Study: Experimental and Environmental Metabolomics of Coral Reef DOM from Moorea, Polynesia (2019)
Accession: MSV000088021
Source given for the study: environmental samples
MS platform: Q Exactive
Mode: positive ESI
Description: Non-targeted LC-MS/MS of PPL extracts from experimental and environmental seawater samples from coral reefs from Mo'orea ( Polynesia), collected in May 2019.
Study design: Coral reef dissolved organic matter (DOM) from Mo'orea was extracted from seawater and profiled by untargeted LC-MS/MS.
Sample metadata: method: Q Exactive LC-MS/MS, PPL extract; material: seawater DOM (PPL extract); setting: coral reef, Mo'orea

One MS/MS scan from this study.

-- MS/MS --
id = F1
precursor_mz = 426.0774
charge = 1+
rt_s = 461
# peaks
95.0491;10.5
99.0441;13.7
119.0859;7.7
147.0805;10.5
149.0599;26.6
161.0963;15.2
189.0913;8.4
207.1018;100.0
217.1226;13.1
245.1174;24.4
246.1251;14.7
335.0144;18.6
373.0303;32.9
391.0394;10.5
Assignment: Candidate ion formulas, none certain: C12H22NNaO12P+ (100% of fragment height). The first would be C12H22NO12P as [M+Na]+. Assuming C12H22NNaO12P+: main product ions: 335.0144 C9H13NaO10P+, 207.1018 C12H15O3+, 189.0913 C12H13O2+, 161.0963 C11H13O+, 149.0599 C9H9O2+, 147.0805 C10H11O+, 119.0859 C9H11+, 99.0441 C5H7O2+, 95.0491 C6H7O+. Losses from the precursor: H2O + NH3 to 391.0394, C3H9NO2 to 335.0144.
